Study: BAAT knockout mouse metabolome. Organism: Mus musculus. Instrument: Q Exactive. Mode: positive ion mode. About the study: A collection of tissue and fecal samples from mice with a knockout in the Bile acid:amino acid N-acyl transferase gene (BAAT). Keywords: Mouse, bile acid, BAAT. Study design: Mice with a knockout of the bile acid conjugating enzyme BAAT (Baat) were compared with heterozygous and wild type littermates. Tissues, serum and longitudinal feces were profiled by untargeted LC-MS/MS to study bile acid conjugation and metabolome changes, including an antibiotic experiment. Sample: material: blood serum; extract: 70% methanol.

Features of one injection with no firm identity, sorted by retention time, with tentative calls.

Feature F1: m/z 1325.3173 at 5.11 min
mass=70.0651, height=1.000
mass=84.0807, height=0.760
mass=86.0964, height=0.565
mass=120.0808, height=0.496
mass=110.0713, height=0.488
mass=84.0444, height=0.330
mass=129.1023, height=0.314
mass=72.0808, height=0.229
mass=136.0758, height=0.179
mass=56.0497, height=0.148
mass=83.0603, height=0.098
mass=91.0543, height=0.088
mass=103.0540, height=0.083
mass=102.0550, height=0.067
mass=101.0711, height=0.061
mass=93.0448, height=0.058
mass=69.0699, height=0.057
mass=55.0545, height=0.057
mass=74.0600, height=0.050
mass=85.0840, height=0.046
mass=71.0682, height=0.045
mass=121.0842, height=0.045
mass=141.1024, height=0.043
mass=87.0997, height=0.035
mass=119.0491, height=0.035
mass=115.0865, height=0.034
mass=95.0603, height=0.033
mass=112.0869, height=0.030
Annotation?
Low-mass fragments fit 136.0758 C8H10NO+, 129.1023 C6H13N2O+, 120.0808 C8H10N+, 110.0713 C5H8N3+, 103.0540 C8H7+, 102.0550 C4H8NO2+, 101.0711 C4H9N2O+, 93.0448 C5H5N2+, 91.0543 C7H7+, 86.0964 C5H12N+, 84.0807 C5H10N+, 84.0444 C4H6NO+, 83.0603 C4H7N2+, 74.0600 C3H8NO+, 72.0808 C4H10N+, 70.0651 C4H8N+, 69.0699 C5H9+, 56.0497 C3H6N+, 55.0545 C4H7+. Often a marker: 136.0758 (tyrosine immonium), 120.0808 (phenylalanine immonium), 110.0713 (histidine immonium); isomers are possible.

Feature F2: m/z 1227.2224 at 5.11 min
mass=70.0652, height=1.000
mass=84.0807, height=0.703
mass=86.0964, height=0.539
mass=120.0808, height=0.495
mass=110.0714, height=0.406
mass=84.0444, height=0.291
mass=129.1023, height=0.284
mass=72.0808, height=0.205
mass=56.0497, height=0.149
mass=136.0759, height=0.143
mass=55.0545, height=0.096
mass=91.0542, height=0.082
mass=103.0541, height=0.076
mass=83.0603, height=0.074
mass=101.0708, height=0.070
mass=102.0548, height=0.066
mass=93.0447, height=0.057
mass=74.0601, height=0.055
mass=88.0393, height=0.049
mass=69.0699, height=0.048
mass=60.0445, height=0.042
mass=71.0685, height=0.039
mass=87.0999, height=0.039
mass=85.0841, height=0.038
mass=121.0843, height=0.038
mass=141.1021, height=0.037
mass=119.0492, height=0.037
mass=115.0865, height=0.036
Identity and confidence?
Low-mass fragments fit 136.0759 C8H10NO+, 129.1023 C6H13N2O+, 120.0808 C8H10N+, 110.0714 C5H8N3+, 103.0541 C8H7+, 102.0548 C4H8NO2+, 101.0708 C4H9N2O+, 93.0447 C5H5N2+, 91.0542 C7H7+, 86.0964 C5H12N+, 84.0807 C5H10N+, 84.0444 C4H6NO+, 83.0603 C4H7N2+, 74.0601 C3H8NO+, 72.0808 C4H10N+, 70.0652 C4H8N+, 56.0497 C3H6N+, 55.0545 C4H7+. Often a marker: 120.0808 (phenylalanine immonium), 110.0714 (histidine immonium), 86.0964 (leucine or isoleucine immonium); isomers are possible.

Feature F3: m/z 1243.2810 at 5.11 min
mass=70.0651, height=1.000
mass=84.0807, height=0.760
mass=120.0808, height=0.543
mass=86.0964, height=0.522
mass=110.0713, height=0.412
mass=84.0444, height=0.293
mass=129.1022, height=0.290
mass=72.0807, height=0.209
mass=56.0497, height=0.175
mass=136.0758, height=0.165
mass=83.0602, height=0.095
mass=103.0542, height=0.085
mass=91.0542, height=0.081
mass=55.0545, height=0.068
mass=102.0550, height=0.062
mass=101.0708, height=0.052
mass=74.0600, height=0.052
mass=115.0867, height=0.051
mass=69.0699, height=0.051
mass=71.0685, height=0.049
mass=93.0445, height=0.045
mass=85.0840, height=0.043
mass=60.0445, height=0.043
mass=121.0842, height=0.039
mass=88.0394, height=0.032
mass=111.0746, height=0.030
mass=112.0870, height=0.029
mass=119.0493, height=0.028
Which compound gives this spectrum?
Low-mass fragments fit 136.0758 C8H10NO+, 129.1022 C6H13N2O+, 120.0808 C8H10N+, 115.0867 C5H11N2O+, 110.0713 C5H8N3+, 103.0542 C8H7+, 102.0550 C4H8NO2+, 101.0708 C4H9N2O+, 91.0542 C7H7+, 86.0964 C5H12N+, 84.0807 C5H10N+, 84.0444 C4H6NO+, 83.0602 C4H7N2+, 74.0600 C3H8NO+, 72.0807 C4H10N+, 70.0651 C4H8N+, 69.0699 C5H9+, 56.0497 C3H6N+, 55.0545 C4H7+. Often a marker: 136.0758 (tyrosine immonium), 120.0808 (phenylalanine immonium), 110.0713 (histidine immonium); isomers are possible.

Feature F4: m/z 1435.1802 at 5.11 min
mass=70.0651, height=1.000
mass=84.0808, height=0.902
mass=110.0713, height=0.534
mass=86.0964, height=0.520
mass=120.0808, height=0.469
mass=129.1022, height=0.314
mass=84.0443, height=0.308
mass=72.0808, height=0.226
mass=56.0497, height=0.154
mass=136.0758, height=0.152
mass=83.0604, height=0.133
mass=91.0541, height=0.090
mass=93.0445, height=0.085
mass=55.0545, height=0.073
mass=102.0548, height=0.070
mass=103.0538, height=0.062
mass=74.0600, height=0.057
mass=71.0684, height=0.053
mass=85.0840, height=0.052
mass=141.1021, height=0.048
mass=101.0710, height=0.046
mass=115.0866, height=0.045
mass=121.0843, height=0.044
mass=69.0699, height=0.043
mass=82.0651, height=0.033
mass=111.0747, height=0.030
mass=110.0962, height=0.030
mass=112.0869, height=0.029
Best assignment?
Low-mass fragments fit 136.0758 C8H10NO+, 129.1022 C6H13N2O+, 120.0808 C8H10N+, 110.0713 C5H8N3+, 103.0538 C8H7+, 102.0548 C4H8NO2+, 93.0445 C5H5N2+, 91.0541 C7H7+, 86.0964 C5H12N+, 84.0808 C5H10N+, 84.0443 C4H6NO+, 83.0604 C4H7N2+, 74.0600 C3H8NO+, 72.0808 C4H10N+, 70.0651 C4H8N+, 56.0497 C3H6N+, 55.0545 C4H7+. Often a marker: 136.0758 (tyrosine immonium), 120.0808 (phenylalanine immonium), 110.0713 (histidine immonium); isomers are possible.

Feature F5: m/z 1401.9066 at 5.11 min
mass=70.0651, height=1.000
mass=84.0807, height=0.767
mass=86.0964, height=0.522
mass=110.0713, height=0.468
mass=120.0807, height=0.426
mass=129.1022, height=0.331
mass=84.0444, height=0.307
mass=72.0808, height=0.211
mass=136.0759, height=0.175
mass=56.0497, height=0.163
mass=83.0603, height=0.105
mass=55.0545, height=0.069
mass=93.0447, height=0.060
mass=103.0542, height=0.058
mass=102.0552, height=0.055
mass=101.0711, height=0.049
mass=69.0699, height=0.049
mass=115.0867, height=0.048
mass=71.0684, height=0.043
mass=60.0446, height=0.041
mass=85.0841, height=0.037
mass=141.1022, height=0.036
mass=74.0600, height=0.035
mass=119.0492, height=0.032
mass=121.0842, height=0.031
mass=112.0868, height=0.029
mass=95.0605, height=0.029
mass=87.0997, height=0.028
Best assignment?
Low-mass fragments fit 136.0759 C8H10NO+, 129.1022 C6H13N2O+, 120.0807 C8H10N+, 110.0713 C5H8N3+, 103.0542 C8H7+, 102.0552 C4H8NO2+, 93.0447 C5H5N2+, 86.0964 C5H12N+, 84.0807 C5H10N+, 84.0444 C4H6NO+, 83.0603 C4H7N2+, 72.0808 C4H10N+, 70.0651 C4H8N+, 56.0497 C3H6N+, 55.0545 C4H7+. Often a marker: 136.0759 (tyrosine immonium), 120.0807 (phenylalanine immonium), 110.0713 (histidine immonium); isomers are possible.

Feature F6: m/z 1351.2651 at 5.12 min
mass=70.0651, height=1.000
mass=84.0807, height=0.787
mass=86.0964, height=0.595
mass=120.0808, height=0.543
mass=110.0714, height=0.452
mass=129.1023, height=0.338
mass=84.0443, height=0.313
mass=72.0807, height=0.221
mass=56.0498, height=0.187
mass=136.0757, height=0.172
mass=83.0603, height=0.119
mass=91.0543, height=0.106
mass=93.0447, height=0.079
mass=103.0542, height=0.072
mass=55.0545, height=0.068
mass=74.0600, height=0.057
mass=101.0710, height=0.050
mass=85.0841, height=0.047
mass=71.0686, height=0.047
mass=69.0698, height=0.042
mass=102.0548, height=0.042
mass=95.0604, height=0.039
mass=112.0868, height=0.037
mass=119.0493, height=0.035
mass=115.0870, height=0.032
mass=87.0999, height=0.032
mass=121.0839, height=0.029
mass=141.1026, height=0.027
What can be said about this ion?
Low-mass fragments fit 136.0757 C8H10NO+, 129.1023 C6H13N2O+, 120.0808 C8H10N+, 110.0714 C5H8N3+, 103.0542 C8H7+, 93.0447 C5H5N2+, 91.0543 C7H7+, 86.0964 C5H12N+, 84.0807 C5H10N+, 84.0443 C4H6NO+, 83.0603 C4H7N2+, 74.0600 C3H8NO+, 72.0807 C4H10N+, 70.0651 C4H8N+, 56.0498 C3H6N+, 55.0545 C4H7+. Often a marker: 136.0757 (tyrosine immonium), 120.0808 (phenylalanine immonium), 110.0714 (histidine immonium); isomers are possible.

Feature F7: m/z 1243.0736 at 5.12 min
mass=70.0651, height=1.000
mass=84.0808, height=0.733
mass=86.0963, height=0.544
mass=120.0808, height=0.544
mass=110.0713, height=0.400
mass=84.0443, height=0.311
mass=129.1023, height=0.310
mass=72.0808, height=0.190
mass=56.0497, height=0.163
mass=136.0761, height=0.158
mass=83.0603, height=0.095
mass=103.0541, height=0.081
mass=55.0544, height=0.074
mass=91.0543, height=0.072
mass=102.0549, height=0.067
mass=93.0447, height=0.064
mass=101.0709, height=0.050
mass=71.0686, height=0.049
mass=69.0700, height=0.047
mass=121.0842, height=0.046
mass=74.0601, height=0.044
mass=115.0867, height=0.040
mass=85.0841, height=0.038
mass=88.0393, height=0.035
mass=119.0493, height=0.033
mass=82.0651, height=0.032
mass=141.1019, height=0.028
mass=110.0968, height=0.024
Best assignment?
Low-mass fragments fit 136.0761 C8H10NO+, 129.1023 C6H13N2O+, 120.0808 C8H10N+, 110.0713 C5H8N3+, 103.0541 C8H7+, 102.0549 C4H8NO2+, 93.0447 C5H5N2+, 91.0543 C7H7+, 86.0963 C5H12N+, 84.0808 C5H10N+, 84.0443 C4H6NO+, 83.0603 C4H7N2+, 72.0808 C4H10N+, 70.0651 C4H8N+, 56.0497 C3H6N+, 55.0544 C4H7+. Often a marker: 136.0761 (tyrosine immonium), 120.0808 (phenylalanine immonium), 110.0713 (histidine immonium); isomers are possible.

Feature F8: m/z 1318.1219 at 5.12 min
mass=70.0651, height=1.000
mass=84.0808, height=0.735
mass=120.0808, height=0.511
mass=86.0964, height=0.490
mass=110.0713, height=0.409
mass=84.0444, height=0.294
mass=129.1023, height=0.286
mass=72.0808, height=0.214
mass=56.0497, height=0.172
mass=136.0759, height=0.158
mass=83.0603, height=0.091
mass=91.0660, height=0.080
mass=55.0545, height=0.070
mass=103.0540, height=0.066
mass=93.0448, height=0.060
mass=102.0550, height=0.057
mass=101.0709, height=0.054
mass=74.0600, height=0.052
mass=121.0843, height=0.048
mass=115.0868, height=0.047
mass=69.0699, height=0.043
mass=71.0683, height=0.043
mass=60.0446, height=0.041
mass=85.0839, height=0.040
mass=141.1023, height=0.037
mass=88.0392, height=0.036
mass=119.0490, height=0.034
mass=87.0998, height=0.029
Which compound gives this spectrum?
Low-mass fragments fit 136.0759 C8H10NO+, 129.1023 C6H13N2O+, 120.0808 C8H10N+, 110.0713 C5H8N3+, 103.0540 C8H7+, 102.0550 C4H8NO2+, 101.0709 C4H9N2O+, 93.0448 C5H5N2+, 86.0964 C5H12N+, 84.0808 C5H10N+, 84.0444 C4H6NO+, 83.0603 C4H7N2+, 74.0600 C3H8NO+, 72.0808 C4H10N+, 70.0651 C4H8N+, 56.0497 C3H6N+, 55.0545 C4H7+. Often a marker: 136.0759 (tyrosine immonium), 120.0808 (phenylalanine immonium), 110.0713 (histidine immonium); isomers are possible.

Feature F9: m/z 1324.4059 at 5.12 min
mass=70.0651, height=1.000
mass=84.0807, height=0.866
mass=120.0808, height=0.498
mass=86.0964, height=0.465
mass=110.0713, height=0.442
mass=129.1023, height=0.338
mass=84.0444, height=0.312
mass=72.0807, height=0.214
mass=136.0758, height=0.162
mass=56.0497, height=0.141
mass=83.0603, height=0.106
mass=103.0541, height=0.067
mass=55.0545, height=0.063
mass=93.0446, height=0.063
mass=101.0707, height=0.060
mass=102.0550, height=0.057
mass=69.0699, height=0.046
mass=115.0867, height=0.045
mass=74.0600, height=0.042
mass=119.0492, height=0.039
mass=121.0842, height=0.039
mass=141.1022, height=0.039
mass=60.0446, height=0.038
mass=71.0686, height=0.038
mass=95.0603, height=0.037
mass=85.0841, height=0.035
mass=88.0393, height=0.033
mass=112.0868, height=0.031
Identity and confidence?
Low-mass fragments fit 136.0758 C8H10NO+, 129.1023 C6H13N2O+, 120.0808 C8H10N+, 110.0713 C5H8N3+, 103.0541 C8H7+, 102.0550 C4H8NO2+, 101.0707 C4H9N2O+, 93.0446 C5H5N2+, 86.0964 C5H12N+, 84.0807 C5H10N+, 84.0444 C4H6NO+, 83.0603 C4H7N2+, 72.0807 C4H10N+, 70.0651 C4H8N+, 56.0497 C3H6N+, 55.0545 C4H7+. Often a marker: 136.0758 (tyrosine immonium), 120.0808 (phenylalanine immonium), 110.0713 (histidine immonium); isomers are possible.

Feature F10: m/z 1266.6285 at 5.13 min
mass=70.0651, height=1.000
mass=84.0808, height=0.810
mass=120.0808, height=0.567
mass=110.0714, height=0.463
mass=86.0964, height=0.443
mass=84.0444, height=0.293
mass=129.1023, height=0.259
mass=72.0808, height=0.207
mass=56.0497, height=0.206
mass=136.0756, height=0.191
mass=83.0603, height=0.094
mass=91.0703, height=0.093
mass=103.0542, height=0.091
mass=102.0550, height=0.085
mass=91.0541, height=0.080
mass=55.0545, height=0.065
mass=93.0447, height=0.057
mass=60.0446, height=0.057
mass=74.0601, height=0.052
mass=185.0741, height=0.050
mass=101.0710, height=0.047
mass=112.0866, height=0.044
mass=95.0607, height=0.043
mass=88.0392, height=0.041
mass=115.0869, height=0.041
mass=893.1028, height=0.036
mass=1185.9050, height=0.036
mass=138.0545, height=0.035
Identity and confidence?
Low-mass fragments fit 136.0756 C8H10NO+, 129.1023 C6H13N2O+, 120.0808 C8H10N+, 110.0714 C5H8N3+, 103.0542 C8H7+, 102.0550 C4H8NO2+, 93.0447 C5H5N2+, 91.0541 C7H7+, 86.0964 C5H12N+, 84.0808 C5H10N+, 84.0444 C4H6NO+, 83.0603 C4H7N2+, 74.0601 C3H8NO+, 72.0808 C4H10N+, 70.0651 C4H8N+, 60.0446 C2H6NO+, 56.0497 C3H6N+, 55.0545 C4H7+. Often a marker: 136.0756 (tyrosine immonium), 120.0808 (phenylalanine immonium), 110.0714 (histidine immonium); isomers are possible.

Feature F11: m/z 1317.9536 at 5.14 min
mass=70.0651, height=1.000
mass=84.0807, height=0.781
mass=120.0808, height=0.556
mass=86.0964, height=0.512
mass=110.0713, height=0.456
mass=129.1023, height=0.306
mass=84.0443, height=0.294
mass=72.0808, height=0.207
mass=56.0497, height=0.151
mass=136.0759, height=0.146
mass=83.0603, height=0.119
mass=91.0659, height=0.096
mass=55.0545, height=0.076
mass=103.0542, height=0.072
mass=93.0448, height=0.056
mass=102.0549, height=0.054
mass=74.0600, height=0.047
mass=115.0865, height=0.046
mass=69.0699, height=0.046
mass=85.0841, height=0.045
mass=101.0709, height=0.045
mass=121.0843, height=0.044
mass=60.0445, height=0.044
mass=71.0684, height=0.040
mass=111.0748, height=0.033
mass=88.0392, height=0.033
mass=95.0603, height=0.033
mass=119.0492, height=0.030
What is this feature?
Low-mass fragments fit 136.0759 C8H10NO+, 129.1023 C6H13N2O+, 120.0808 C8H10N+, 110.0713 C5H8N3+, 103.0542 C8H7+, 102.0549 C4H8NO2+, 93.0448 C5H5N2+, 86.0964 C5H12N+, 84.0807 C5H10N+, 84.0443 C4H6NO+, 83.0603 C4H7N2+, 72.0808 C4H10N+, 70.0651 C4H8N+, 56.0497 C3H6N+, 55.0545 C4H7+. Often a marker: 120.0808 (phenylalanine immonium), 110.0713 (histidine immonium), 86.0964 (leucine or isoleucine immonium); isomers are possible.

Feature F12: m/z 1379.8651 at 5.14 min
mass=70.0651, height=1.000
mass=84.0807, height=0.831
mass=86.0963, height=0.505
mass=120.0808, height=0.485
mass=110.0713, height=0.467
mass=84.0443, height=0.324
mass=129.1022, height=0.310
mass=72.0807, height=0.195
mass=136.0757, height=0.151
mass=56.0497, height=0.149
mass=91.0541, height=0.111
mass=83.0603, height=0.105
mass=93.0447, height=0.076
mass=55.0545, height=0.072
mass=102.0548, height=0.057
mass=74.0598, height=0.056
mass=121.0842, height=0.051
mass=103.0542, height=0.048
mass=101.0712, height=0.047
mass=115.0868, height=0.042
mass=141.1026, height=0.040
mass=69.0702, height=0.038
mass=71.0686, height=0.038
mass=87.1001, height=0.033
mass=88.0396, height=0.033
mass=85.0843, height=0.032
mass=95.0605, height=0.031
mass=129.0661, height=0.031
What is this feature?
Low-mass fragments fit 136.0757 C8H10NO+, 129.1022 C6H13N2O+, 120.0808 C8H10N+, 110.0713 C5H8N3+, 102.0548 C4H8NO2+, 93.0447 C5H5N2+, 91.0541 C7H7+, 86.0963 C5H12N+, 84.0807 C5H10N+, 84.0443 C4H6NO+, 83.0603 C4H7N2+, 74.0598 C3H8NO+, 72.0807 C4H10N+, 70.0651 C4H8N+, 56.0497 C3H6N+, 55.0545 C4H7+. Often a marker: 136.0757 (tyrosine immonium), 120.0808 (phenylalanine immonium), 110.0713 (histidine immonium); isomers are possible.

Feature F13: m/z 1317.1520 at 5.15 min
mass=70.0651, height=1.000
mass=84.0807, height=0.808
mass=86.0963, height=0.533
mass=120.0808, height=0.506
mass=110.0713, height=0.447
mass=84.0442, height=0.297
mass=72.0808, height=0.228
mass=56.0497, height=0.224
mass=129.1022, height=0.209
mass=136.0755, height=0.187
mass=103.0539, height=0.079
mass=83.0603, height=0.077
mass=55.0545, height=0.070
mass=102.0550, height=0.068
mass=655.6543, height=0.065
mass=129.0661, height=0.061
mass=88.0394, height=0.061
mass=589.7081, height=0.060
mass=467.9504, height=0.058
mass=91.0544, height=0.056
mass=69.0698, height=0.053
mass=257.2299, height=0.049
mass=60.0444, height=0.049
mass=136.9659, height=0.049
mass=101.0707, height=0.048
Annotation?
Low-mass fragments fit 136.0755 C8H10NO+, 129.1022 C6H13N2O+, 129.0661 C5H9N2O2+, 120.0808 C8H10N+, 110.0713 C5H8N3+, 103.0539 C8H7+, 102.0550 C4H8NO2+, 91.0544 C7H7+, 88.0394 C3H6NO2+, 86.0963 C5H12N+, 84.0807 C5H10N+, 84.0442 C4H6NO+, 83.0603 C4H7N2+, 72.0808 C4H10N+, 70.0651 C4H8N+, 69.0698 C5H9+, 56.0497 C3H6N+, 55.0545 C4H7+. Often a marker: 136.0755 (tyrosine immonium), 120.0808 (phenylalanine immonium), 110.0713 (histidine immonium); isomers are possible.

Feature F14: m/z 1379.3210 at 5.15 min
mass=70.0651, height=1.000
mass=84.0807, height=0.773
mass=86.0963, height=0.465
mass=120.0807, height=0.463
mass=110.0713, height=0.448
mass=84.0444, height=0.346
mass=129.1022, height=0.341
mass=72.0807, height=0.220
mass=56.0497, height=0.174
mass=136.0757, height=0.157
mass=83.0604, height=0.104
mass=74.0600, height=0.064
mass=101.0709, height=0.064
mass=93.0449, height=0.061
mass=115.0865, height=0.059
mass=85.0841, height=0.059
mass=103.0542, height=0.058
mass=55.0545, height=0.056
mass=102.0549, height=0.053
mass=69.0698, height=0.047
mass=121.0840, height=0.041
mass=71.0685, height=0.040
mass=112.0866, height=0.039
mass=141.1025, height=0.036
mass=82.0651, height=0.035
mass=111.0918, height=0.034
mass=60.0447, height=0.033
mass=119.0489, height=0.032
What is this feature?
Low-mass fragments fit 136.0757 C8H10NO+, 129.1022 C6H13N2O+, 120.0807 C8H10N+, 115.0865 C5H11N2O+, 110.0713 C5H8N3+, 103.0542 C8H7+, 102.0549 C4H8NO2+, 101.0709 C4H9N2O+, 93.0449 C5H5N2+, 86.0963 C5H12N+, 84.0807 C5H10N+, 84.0444 C4H6NO+, 83.0604 C4H7N2+, 74.0600 C3H8NO+, 72.0807 C4H10N+, 70.0651 C4H8N+, 56.0497 C3H6N+, 55.0545 C4H7+. Often a marker: 136.0757 (tyrosine immonium), 120.0807 (phenylalanine immonium), 110.0713 (histidine immonium); isomers are possible.

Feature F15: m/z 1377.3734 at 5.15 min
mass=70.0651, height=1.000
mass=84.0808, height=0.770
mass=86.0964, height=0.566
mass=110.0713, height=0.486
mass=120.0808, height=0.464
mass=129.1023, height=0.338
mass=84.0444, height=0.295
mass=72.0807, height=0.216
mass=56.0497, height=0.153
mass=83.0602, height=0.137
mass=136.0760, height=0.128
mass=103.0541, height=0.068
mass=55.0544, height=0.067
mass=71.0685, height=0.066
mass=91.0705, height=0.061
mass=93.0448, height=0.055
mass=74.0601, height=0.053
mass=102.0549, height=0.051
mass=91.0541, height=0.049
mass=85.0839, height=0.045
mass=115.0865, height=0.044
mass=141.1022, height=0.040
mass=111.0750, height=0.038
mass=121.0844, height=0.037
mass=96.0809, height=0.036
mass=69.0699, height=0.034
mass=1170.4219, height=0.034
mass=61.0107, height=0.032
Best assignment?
Low-mass fragments fit 136.0760 C8H10NO+, 129.1023 C6H13N2O+, 120.0808 C8H10N+, 110.0713 C5H8N3+, 103.0541 C8H7+, 102.0549 C4H8NO2+, 93.0448 C5H5N2+, 86.0964 C5H12N+, 84.0808 C5H10N+, 84.0444 C4H6NO+, 83.0602 C4H7N2+, 74.0601 C3H8NO+, 72.0807 C4H10N+, 70.0651 C4H8N+, 56.0497 C3H6N+, 55.0544 C4H7+. Often a marker: 120.0808 (phenylalanine immonium), 110.0713 (histidine immonium), 86.0964 (leucine or isoleucine immonium); isomers are possible.
